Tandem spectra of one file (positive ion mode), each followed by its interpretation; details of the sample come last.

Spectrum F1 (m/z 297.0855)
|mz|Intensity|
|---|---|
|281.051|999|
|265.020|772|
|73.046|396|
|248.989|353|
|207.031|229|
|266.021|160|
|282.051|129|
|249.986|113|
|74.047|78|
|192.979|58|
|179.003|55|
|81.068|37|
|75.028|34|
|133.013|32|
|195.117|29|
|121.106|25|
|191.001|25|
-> Likely siloxane background ion. (p = 0.95). RT 195 s.

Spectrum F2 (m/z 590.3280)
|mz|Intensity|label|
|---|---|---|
|531.250|999|C27H41NaO7P+|
|146.981|720|C2H5NaO4P+|
|407.253|597||
|89.059|296||
|86.097|201|C5H12N+|
|532.251|173||
|105.069|131|C8H9+|
|200.235|101||
|91.052|98||
|385.273|90||
|573.405|74||
|93.071|71||
|203.126|70|C10H19O4+|
|103.076|58|C5H11O2+|
|92.057|58||
|135.080|55|C9H11O+|
|311.143|55|C23H19O+|
|247.206|51|C17H27O+|
-> Tentatively the lipid LPC 22:6 (C30H50NO7P, [M+Na]+). (p = 0.64). RT 197 s.

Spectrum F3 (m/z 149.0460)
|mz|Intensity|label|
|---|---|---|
|133.013|999||
|121.028|334|C5H3N3O+•|
|65.038|264||
|93.033|206||
|73.048|63||
|131.049|62||
|104.983|50||
|93.069|31||
-> Tentative composition C6H5N4O+. A better scan would help confirm this. (p = 0.50). RT 198 s.

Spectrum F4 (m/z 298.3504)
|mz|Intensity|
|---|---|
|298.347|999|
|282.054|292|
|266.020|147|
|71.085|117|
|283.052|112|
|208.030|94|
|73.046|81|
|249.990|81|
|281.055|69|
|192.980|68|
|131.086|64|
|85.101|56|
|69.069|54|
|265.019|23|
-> Fragments with one fitting formula: 85.101 C6H13+, 71.085 C5H11+, 69.069 C5H9+. No formula scored well. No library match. RT 199 s.

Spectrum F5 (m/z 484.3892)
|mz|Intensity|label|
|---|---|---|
|227.083|999||
|327.202|839|C14H31O8+|
|89.059|782|C4H9O2+|
|133.086|650|C6H13O3+|
|467.356|512|C24H51O8+|
|468.360|510||
|283.174|362|C12H27O7+|
|309.193|241||
|355.276|223||
|88.073|214||
|340.250|214||
|176.151|203||
|239.150|186|C10H23O6+|
|219.034|130||
|328.201|115||
|360.145|97||
|175.113|87|C12H15O+|
|353.217|86||
-> Likely formula C24H50O8 ([M+NH4]+, ion C24H54NO8+). Likely class: Organooxygen compounds. A better scan would help confirm this. (p = 0.88). RT 202 s.
Candidates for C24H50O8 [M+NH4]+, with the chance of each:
  CCCCCCCCCCOCCOCCOCCOCCOCCOCCOCCO, p=0.25
  CCCCCC(CCC)COCCOCCOCCOCCOCCOCCOCCO, p=0.04
  CCCCCCCCC(C)OCCOCCOCCOCCOCCOCCOCCO (in silico), p=0.04
  not listed, p=0.67

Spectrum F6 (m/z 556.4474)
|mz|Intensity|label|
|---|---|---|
|371.224|999||
|556.441|766|precursor|
|133.086|376|C6H13O3+|
|89.059|298|C4H9O2+|
|539.418|210|C28H59O9+|
|356.072|201||
|183.101|194|C10H15O3+|
|113.132|193|C8H17+|
|355.068|175||
|177.111|109|C8H17O4+|
|213.221|93|C14H29O+|
|327.199|78||
|339.204|72||
|281.048|68||
|207.029|65||
|272.196|59||
|395.313|56||
|361.159|54||
-> Likely formula C28H58O9 ([M+NH4]+, ion C28H62NO9+). Likely class: Organooxygen compounds. (p = 0.88). RT 204 s.
Candidates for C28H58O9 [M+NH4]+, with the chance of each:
  Octaethylene glycol monododecyl ether, CCCCCCCCCCCCOCCOCCOCCOCCOCCOCCOCCOCCO, p=0.46
  not listed, p=0.54

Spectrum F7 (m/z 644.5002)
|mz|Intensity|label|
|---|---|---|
|89.060|999|C4H9O2+|
|133.086|857|C6H13O3+|
|459.277|205|C20H43O11+|
|137.133|183|C10H17+|
|257.247|177|C16H33O2+|
|627.464|176|C32H67O11+|
|265.164|168|C12H25O6+|
|177.108|159||
|90.062|142||
|71.085|127|C5H11+|
|69.068|124||
|283.180|117||
|149.059|110|C9H9O2+|
|372.229|106||
|396.046|106||
|97.098|103||
|523.902|97||
|123.043|81||
-> Likely formula C32H66O11 ([M+NH4]+, ion C32H70NO11+). Likely class: Organooxygen compounds. (p = 0.74). RT 204 s.
Candidates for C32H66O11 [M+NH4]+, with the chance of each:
  CCCCCCCCCCCCOCCOCCOCCOCCOCCOCCOCCOCCOCCOCCO, p=0.42
  not listed, p=0.58

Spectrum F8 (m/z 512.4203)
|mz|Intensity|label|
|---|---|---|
|133.086|999|C6H13O3+|
|89.060|827|C4H9O2+|
|71.087|230||
|327.202|180|C14H31O8+|
|365.202|165||
|177.112|152|C8H17O4+|
|89.108|116||
|78.956|95||
|142.940|75||
|185.076|69||
|199.204|54||
|211.154|53||
|283.174|51|C12H27O7+|
|256.299|46|C17H38N+|
|469.343|46||
|121.100|44||
|328.291|24||
|396.198|23||
-> [M+NH4]+ of C26H54O8; a weak lead is Dodecylheptaglycol, CCCCCCCCCCCCOCCOCCOCCOCCOCCOCCOCCO or something close to it. Likely class: Organooxygen compounds. A better scan would help confirm this. (p = 0.62). RT 205 s.
Candidates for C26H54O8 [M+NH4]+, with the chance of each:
  Dodecylheptaglycol, CCCCCCCCCCCCOCCOCCOCCOCCOCCOCCOCCO, p=0.62
  not listed, p=0.38

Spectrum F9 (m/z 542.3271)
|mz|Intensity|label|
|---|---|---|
|104.107|999|C5H14NO+|
|483.248|649|C23H41NaO7P+|
|270.310|282||
|149.132|196|C11H17+|
|524.395|180||
|484.244|163|C22H40NNaO7P+|
|428.333|141||
|471.347|80||
-> Probably LPC 18:2, C26H50NO7P, as [M+Na]+. This ion alone may not settle the call. (p = 0.83). RT 208 s.

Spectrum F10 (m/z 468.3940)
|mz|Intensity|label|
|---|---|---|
|283.175|999|C12H27O7+|
|89.059|581||
|133.085|430||
|85.100|163|C6H13+|
|434.264|115||
|71.085|89|C5H11+|
|386.176|87||
|177.110|86||
|95.999|80||
|173.095|77|C12H13O+|
|133.112|76||
|451.359|72||
|409.069|71||
|321.270|64||
|257.246|59|C16H33O2+|
|311.207|57|C14H31O7+|
|284.180|57||
|117.092|49|C6H13O2+|
-> Likely formula C24H50O7 ([M+NH4]+, ion C24H54NO7+). Likely class: Organooxygen compounds. (p = 0.80). RT 208 s.
Candidates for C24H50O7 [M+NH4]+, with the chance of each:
  Hexaethylene glycol monododecyl ether, CCCCCCCCCCCCOCCOCCOCCOCCOCCOCCO, p=0.27
  CCCCCCCCCCC(C)OCCOCCOCCOCCOCCOCCO (in silico), p=0.05
  not listed, p=0.68

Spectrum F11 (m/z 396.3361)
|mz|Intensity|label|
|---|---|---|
|89.060|999|C4H9O2+|
|85.101|491|C6H13+|
|133.084|418||
|128.115|208||
|225.070|203||
|99.044|192|C5H7O2+|
|71.087|187||
|106.038|124||
|177.112|122|C8H17O4+|
|230.991|104||
|195.119|85||
|279.210|75||
|282.054|60||
|240.199|49||
-> Likely formula C20H42O6 ([M+NH4]+, ion C20H46NO6+). Likely class: Organooxygen compounds. A better scan would help confirm this. (p = 0.90). RT 208 s.
Candidates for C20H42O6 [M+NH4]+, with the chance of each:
  2-[2-[2-[2-(2-decoxyethoxy)ethoxy]ethoxy]ethoxy]ethanol, CCCCCCCCCCOCCOCCOCCOCCOCCO, p=0.50
  CCCCC(C)CCCCOCCOCCOCCOCCOCCO, p=0.06
  CCCCCC(CCC)COCCOCCOCCOCCOCCO, p=0.04
  not listed, p=0.40

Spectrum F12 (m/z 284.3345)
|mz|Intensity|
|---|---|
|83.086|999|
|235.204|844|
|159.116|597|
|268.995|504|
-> Tentative composition C19H42N+. RT 209 s.

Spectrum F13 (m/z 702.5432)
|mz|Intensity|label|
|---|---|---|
|133.085|999|C6H13O3+|
|89.059|488|C4H9O2+|
|503.302|323|C22H47O12+|
|702.540|177|precursor|
|71.085|166|C5H11+|
|73.065|158|C4H9O+|
|247.086|142||
|177.113|136|C8H17O4+|
|371.226|136|C16H35O9+|
|221.140|130|C13H19NO2+•|
|151.075|122|C9H11O2+|
|87.044|105|C4H7O2+|
|113.132|104|C8H17+|
|99.117|104|C7H15+|
|271.260|84||
|81.018|84|CH5O4+|
|326.183|82||
|461.291|81||
-> Likely formula C35H72O12 ([M+NH4]+, ion C35H76NO12+). (p = 0.71). RT 210 s.
Candidates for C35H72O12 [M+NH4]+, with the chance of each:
  CCCCCCCCCCCCCOCCOCCOCCOCCOCCOCCOCCOCCOCCOCCOCCO, p=0.27
  not listed, p=0.73

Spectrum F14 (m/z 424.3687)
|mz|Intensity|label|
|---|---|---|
|239.148|999|C10H23O6+|
|89.060|635||
|133.086|349||
|85.102|260|C6H13+|
|407.334|172|C22H47O6+|
|151.104|161||
|87.078|120||
|249.172|89||
|117.088|80||
|408.337|76||
|406.343|76||
|97.101|71|C7H13+|
|301.269|68||
|305.098|47||
|111.080|44|C7H11O+|
|295.202|38||
|209.139|35||
|80.022|32||
-> [M+NH4]+ of C22H46O6; probably Laureth-5, CCCCCCCCCCCCOCCOCCOCCOCCOCCO or a near isomer. Likely class: Organooxygen compounds. (p = 0.76). RT 211 s.
Candidates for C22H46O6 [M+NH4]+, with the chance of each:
  Laureth-5, CCCCCCCCCCCCOCCOCCOCCOCCOCCO, p=0.76
  not listed, p=0.24

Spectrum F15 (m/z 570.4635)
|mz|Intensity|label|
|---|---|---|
|371.228|999|C16H35O9+|
|570.458|965|precursor|
|89.059|276|C4H9O2+|
|133.086|160|C6H13O3+|
|283.172|119||
|184.071|71||
|301.290|68|C22H37+|
|315.287|66||
|372.227|57||
|554.431|49||
|265.167|49||
|97.029|49|C5H5O2+|
|354.221|48||
|219.120|46||
|397.267|35||
|71.083|33||
|553.435|32||
|131.071|30||
-> Likely formula C29H60O9 ([M+NH4]+, ion C29H64NO9+). Likely class: Organooxygen compounds. A better scan would help confirm this. (p = 0.90). RT 217 s.
Candidates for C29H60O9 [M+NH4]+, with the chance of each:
  CCCCCCCCCCCC(C)OCCOCCOCCOCCOCCOCCOCCOCCO, p=0.23
  CCCCCCCCCCCCCOCCOCCOCCOCCOCCOCCOCCOCCO, p=0.13
  CCCCCCCCCCC(CC)OCCOCCOCCOCCOCCOCCOCCOCCO (in silico), p=0.03
  CCCCCCC(CCCCCC)OCCOCCOCCOCCOCCOCCOCCOCCO (in silico), p=0.03
  not listed, p=0.58

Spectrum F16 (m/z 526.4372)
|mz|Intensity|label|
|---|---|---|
|327.202|999|C14H31O8+|
|526.430|679|precursor|
|133.085|487||
|89.059|447||
|509.404|250|C27H57O8+|
|177.112|216||
|195.117|88|C15H15+|
|328.206|69||
|271.259|52||
|295.152|52||
|239.148|41|C10H23O6+|
|283.176|37||
|445.236|35||
|221.133|34||
|113.134|33||
|466.371|33||
|510.410|31||
|85.100|30||
-> Likely formula C27H56O8 ([M+NH4]+, ion C27H60NO8+). Likely class: Organooxygen compounds. (p = 0.90). RT 218 s.

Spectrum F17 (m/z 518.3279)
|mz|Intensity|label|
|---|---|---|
|459.249|999|C21H41NaO7P+|
|104.107|869|C5H14NO+|
|86.097|120|C5H12N+|
|460.251|120||
|313.272|82|C19H37O3+|
|146.980|80||
|105.110|36||
-> Probably LPC 16:0, C24H50NO7P, as [M+Na]+. (p = 0.73). RT 219 s.

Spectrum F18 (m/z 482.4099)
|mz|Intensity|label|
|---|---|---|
|283.174|999|C12H27O7+|
|89.060|276||
|133.086|253||
|239.148|175|C10H23O6+|
|482.406|162|precursor|
|465.377|136|C25H53O7+|
|177.110|84||
|85.103|75||
|151.091|64||
|315.296|55||
|466.379|36||
|199.205|35||
|71.086|32||
|284.035|30||
|284.175|29||
-> Likely formula C25H52O7 ([M+NH4]+, ion C25H56NO7+). Likely class: Organooxygen compounds. (p = 0.87). RT 220 s.
Candidates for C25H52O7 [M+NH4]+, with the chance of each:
  CCCCCCCCCCCCCOCCOCCOCCOCCOCCOCCO, p=0.28
  CCCCCCCCCCCC(C)OCCOCCOCCOCCOCCOCCO (in silico), p=0.06
  not listed, p=0.66

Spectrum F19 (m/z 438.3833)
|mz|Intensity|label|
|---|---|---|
|239.149|999|C10H23O6+|
|89.060|581||
|133.085|320||
|421.352|190|C23H49O6+|
|71.086|101|C5H11+|
|221.135|77||
|240.153|74||
|145.064|64||
|123.043|63||
|376.321|51||
|90.061|48||
|97.101|42|C7H13+|
|87.043|33||
|151.094|27||
|264.144|25||
|403.322|23||
|100.122|22||
|91.066|22||
-> Likely formula C23H48O6 ([M+NH4]+, ion C23H52NO6+). Likely class: Organooxygen compounds. (p = 0.89). RT 224 s.
Candidates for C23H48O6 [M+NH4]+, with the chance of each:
  2-[2-[2-[2-(2-tridecoxyethoxy)ethoxy]ethoxy]ethoxy]ethanol, CCCCCCCCCCCCCOCCOCCOCCOCCOCCO, p=0.15
  CCCCCCCCCCCC(C)OCCOCCOCCOCCOCCO (in silico), p=0.05
  not listed, p=0.80

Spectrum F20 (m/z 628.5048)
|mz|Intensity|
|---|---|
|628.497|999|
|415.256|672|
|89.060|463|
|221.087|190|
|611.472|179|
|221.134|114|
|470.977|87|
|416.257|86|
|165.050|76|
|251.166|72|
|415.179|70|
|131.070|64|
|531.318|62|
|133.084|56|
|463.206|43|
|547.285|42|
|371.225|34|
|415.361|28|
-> Tentative composition C32H70NO10+. A better scan would help confirm this. RT 229 s.

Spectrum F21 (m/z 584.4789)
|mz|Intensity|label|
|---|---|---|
|371.228|999|C16H35O9+|
|89.059|176|C4H9O2+|
|177.111|120|C8H17O4+|
|229.143|112|C12H21O4+|
|133.088|88||
|372.228|75||
|567.443|62|C30H63O9+|
|131.069|55|C6H11O3+|
|565.887|43||
|115.071|40||
|188.099|38||
|463.523|35||
|325.120|30||
|525.899|29||
|525.191|24||
|331.269|20||
-> Likely formula C30H62O9 ([M+NH4]+, ion C30H66NO9+). (p = 0.78). RT 230 s.
Candidates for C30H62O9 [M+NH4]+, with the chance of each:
  CCCCCCCCCCCCCCOCCOCCOCCOCCOCCOCCOCCOCCO, p=0.43
  CCCCCCCCCCCCC(C)OCCOCCOCCOCCOCCOCCOCCOCCO (in silico), p=0.05
  not listed, p=0.52

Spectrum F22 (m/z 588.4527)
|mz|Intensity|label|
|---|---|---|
|91.055|999|C7H7+|
|71.085|867|C5H11+|
|89.060|695||
|588.448|564|precursor|
|85.099|505||
|531.315|455||
|87.044|328|C4H7O2+|
|195.120|261||
|373.219|225|C19H33O7+|
|73.064|213|C4H9O+|
|102.062|207||
|342.910|188||
|117.090|187|C6H13O2+|
|175.094|183||
|399.201|181||
|103.074|157|C5H11O2+|
|513.207|155||
|251.123|153||
-> Tentative composition C32H62NO8+. A better scan would help confirm this. (p = 0.71). RT 231 s.

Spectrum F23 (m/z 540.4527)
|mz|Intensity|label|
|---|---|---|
|327.201|999|C14H31O8+|
|133.085|495||
|89.059|435||
|177.110|260||
|350.971|217||
|239.150|134|C10H23O6+|
|227.202|132|C14H27O2+|
|233.074|124||
|151.091|119||
|328.198|114|C13H30NO8+|
|487.336|109||
|223.062|104||
|467.259|93||
|489.056|76||
|400.980|73||
|221.142|66||
|209.116|54|C12H17O3+|
|216.145|46||
-> [M+NH4]+ of C28H58O8; a weak lead is CCCCCCCCCCCCCCOCCOCCOCCOCCOCCOCCOCCO or something close to it. Likely class: Organooxygen compounds. A better scan would help confirm this. (p = 0.56). RT 233 s.
Candidates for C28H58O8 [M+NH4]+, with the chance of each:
  CCCCCCCCCCCCCCOCCOCCOCCOCCOCCOCCOCCO, p=0.56
  not listed, p=0.44

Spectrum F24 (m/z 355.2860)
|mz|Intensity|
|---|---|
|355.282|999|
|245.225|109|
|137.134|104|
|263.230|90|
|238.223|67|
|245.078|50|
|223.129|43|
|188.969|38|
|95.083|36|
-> Tentatively the lipid MG 18:2 (C21H38O4, [M+H]+). RT 234 s.

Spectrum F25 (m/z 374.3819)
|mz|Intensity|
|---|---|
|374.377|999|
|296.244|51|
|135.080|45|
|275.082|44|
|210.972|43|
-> Tentative composition C26H48N+. A better scan would help confirm this. RT 235 s.

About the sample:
Instrument: 6560 Q-TOF LC/MS
Study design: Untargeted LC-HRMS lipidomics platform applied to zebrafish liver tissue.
Run type: pooled QC
Study: Lipidomics of zebrafish liver tissues
MassIVE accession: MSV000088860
